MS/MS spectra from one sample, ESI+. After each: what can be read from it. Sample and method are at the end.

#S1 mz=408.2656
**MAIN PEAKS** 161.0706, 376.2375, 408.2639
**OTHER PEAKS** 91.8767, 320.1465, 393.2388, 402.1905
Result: Best ion formula, uncertain: C25H34N3O2+. A better scan would help confirm this. RT = 63.9 min.
Chance of each structure for C25H33N3O2 [M+H]+: 19% COc1cc(-c2ccc[nH]2)[nH]c1C=C1C=CC(CCCCCCCCCC(C)=O)=N1; 8% CCC(O)CC1CCCCCCc2cc1c(C=C1N=C(c3ccc[nH]3)C=C1OC)[nH]2; 3% CCOCC1(CCc2ccccc2)CCN(Cc2ccc3c(c2)[nH]c(=O)n3C)CC1; 70% something else
Annotated peaks: 408.2639: C25H34N3O2+ (precursor); 376.2375: C24H30N3O+ (CH4O lost); 161.0706: C9H9N2O+

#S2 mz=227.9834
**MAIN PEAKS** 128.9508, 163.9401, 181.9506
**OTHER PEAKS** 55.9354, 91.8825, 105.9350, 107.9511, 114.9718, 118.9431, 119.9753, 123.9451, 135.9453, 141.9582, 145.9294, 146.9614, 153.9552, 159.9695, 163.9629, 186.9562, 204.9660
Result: Reads as inorganic or metal-containing ion. RT = 63.9 min

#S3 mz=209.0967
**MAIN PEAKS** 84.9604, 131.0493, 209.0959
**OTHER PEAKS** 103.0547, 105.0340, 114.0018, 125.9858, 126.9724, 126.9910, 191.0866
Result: [M+H]+ of C15H12O; best candidate, uncertain: Chalcone, O=C(C=Cc1ccccc1)c1ccccc1. RT = 63.9 min.
Chance of each structure for C15H12O [M+H]+: 57% Chalcone, O=C(C=Cc1ccccc1)c1ccccc1; 5% 3,3-diphenylprop-1-en-1-one, O=C=CC(c1ccccc1)c1ccccc1; 38% something else
Annotated peaks: 209.0959: C15H13O+ (precursor); 191.0866: C15H11+ (H2O lost); 131.0493: C9H7O+ (C6H6 lost); 105.0340: C7H5O+; 103.0547: C8H7+

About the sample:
Organism or sample type: Streptomyces coelicolor
MS platform: Diones UltiMate 3000
Preparation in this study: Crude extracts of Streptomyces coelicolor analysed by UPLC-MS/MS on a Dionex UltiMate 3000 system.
Study: Streptomyces data August 2019
